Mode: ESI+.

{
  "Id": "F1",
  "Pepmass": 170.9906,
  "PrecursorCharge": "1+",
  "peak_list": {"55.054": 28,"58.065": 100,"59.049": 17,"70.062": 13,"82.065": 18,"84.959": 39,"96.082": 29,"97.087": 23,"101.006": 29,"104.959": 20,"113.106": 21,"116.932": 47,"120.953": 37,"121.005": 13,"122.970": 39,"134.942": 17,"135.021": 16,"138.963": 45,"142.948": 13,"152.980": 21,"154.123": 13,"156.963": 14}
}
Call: Best ion formula, uncertain: C4H4NaO6+. May be an in-source fragment. Some main peaks are unassigned, so the spectrum may be mixed. RT 169 s.

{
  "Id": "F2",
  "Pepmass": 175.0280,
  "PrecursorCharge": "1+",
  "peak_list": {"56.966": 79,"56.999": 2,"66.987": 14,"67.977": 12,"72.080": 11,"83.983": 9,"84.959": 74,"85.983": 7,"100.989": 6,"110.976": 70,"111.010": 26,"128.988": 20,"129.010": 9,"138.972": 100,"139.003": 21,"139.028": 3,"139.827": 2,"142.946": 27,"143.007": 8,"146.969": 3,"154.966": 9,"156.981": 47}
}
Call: Likely inorganic or metal-containing ion. RT 165 s.

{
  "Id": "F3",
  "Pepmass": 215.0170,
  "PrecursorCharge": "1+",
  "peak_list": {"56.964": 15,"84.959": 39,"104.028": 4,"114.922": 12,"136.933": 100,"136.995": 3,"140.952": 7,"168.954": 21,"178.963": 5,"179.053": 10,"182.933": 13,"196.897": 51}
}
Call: Likely inorganic or metal-containing ion. RT 166 s.

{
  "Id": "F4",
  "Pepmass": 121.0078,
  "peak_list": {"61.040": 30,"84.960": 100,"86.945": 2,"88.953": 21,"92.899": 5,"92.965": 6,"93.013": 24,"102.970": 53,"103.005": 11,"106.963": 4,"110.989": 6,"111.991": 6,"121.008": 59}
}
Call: Likely inorganic or metal-containing ion. RT 177 s.

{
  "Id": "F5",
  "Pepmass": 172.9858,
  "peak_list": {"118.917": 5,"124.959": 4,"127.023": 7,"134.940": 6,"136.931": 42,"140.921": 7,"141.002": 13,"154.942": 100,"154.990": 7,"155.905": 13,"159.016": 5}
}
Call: Likely inorganic or metal-containing ion. RT 195 s.

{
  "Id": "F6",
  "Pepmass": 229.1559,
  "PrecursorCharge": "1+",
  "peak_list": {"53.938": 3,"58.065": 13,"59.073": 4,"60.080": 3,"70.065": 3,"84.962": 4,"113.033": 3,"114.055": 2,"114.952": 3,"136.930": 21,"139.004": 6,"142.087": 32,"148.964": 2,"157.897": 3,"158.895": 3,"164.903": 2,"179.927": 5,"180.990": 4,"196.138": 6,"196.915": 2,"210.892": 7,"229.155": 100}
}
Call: Best ion formula, uncertain: C11H21N2O3+. The call may need more than this one scan. RT 196 s.

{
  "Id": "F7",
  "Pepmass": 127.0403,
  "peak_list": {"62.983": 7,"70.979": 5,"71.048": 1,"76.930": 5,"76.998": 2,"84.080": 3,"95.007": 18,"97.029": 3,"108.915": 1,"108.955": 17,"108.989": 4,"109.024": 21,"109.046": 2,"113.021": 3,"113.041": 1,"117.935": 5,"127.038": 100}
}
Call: Mass differences fit CH2O to 97.029. RT 198 s.

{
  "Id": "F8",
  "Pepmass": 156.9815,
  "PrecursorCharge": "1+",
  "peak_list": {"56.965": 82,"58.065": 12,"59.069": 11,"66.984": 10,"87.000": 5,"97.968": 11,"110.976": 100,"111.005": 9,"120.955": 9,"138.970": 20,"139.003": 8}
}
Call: Likely inorganic or metal-containing ion. RT 164 s.

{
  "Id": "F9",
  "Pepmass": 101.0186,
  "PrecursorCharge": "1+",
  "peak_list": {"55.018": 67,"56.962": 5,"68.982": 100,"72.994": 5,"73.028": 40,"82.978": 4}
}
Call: No annotation. RT 163 s.

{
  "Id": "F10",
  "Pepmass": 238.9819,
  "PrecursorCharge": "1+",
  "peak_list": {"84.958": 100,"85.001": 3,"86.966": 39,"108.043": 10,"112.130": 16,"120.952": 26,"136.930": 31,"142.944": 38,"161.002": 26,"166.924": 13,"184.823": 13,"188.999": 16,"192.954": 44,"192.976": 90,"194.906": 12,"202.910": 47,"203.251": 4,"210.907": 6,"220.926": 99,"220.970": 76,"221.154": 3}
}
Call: Likely inorganic or metal-containing ion. RT 167 s.

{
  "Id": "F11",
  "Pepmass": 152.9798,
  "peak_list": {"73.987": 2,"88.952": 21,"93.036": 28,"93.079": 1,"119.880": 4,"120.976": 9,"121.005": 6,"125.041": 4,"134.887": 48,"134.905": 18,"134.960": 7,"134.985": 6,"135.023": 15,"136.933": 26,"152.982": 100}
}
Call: Likely inorganic or metal-containing ion. RT 183 s.

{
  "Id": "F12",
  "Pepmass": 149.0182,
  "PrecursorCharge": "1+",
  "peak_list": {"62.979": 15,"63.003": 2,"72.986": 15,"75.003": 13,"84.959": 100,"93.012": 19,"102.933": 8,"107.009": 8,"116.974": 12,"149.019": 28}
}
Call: Likely inorganic or metal-containing ion. RT 172 s.

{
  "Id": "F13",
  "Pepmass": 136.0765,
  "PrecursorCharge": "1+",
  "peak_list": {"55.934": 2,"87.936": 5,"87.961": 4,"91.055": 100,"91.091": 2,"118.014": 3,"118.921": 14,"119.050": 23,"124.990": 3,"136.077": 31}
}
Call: The ion is C8H10NO+. A better scan would help confirm this. RT 170 s.

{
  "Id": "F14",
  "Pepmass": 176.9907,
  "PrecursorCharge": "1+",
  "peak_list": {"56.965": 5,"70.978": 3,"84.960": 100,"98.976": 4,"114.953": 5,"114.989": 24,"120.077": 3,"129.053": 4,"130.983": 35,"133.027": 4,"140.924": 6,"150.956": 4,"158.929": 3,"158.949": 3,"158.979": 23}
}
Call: Likely inorganic or metal-containing ion. RT 187 s.

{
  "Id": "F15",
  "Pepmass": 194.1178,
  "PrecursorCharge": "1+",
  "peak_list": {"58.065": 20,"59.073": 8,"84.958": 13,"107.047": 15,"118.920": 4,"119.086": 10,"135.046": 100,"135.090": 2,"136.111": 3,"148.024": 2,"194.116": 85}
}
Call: The ion is C11H16NO2+. A better scan would help confirm this. Some main peaks are unassigned, so the spectrum may be mixed. RT 180 s.

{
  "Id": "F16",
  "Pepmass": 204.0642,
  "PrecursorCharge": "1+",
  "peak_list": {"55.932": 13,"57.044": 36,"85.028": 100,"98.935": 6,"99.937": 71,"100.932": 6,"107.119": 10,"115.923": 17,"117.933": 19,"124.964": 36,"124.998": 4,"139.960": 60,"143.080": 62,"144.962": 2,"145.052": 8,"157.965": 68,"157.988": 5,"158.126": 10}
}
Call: The ion is C9H11NNaO3+. Another ion of the same compound would help confirm this. Some main peaks are unassigned, so the spectrum may be mixed. RT 171 s.

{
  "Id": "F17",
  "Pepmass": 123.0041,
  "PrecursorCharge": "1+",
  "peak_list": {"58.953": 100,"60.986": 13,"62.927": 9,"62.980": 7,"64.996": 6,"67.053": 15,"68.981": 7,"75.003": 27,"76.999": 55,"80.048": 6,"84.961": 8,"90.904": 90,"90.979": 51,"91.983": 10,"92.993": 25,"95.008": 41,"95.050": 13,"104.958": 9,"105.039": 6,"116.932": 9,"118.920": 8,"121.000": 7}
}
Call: Mass differences fit CO to 95.008, CH2O to 92.993, CH2O2 to 76.999. RT 198 s.

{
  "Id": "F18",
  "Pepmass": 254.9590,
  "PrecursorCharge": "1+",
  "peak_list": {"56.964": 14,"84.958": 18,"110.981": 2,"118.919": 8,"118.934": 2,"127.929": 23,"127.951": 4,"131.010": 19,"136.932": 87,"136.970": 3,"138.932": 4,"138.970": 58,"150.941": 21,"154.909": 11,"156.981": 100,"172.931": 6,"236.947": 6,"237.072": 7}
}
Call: Likely inorganic or metal-containing ion. RT 164 s.

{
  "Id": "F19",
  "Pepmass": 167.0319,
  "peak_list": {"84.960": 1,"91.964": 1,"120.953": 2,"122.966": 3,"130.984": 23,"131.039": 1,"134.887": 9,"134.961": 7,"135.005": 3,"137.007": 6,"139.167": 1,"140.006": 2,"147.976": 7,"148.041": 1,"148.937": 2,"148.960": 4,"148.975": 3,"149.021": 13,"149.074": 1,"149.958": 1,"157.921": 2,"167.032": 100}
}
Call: Likely inorganic or metal-containing ion. RT 188 s.

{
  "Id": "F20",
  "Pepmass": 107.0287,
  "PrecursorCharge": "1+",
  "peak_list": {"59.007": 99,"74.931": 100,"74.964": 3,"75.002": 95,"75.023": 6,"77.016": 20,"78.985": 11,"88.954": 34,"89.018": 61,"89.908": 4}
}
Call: Mass differences fit H2O to 89.018, CH4O to 75.002. RT 180 s.

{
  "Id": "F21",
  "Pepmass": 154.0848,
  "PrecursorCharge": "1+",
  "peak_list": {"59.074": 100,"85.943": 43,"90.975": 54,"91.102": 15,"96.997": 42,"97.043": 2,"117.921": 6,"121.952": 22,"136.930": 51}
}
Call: Best ion formula, uncertain: C6H13NNaO2+. Another ion of the same compound would help confirm this. Some main peaks are unassigned, so the spectrum may be mixed. RT 166 s.

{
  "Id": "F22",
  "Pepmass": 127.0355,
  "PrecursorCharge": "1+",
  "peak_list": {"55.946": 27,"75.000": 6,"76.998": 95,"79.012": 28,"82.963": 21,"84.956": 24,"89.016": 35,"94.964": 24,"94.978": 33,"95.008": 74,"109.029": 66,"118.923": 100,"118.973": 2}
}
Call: Probably not a sample metabolite as such: magnesium adduct ion, MgC3H7N2O2+. A better scan would help confirm this. RT 182 s.

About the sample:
Organism or sample type: Mus musculus
MS platform: 6545 Q-TOF LC/MS
Study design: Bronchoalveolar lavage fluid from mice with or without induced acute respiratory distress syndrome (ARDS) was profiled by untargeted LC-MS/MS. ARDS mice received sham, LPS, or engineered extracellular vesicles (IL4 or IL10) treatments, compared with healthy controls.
This injection: extract: chloroform-methanol-water (1:3:1); latitude and longitude as deposited: 40.00 N, 83.02 W; health: ARDS; treatment: ARDS, engineered EVs (IL4); material: bronchoalveolar lavage fluid
Dataset: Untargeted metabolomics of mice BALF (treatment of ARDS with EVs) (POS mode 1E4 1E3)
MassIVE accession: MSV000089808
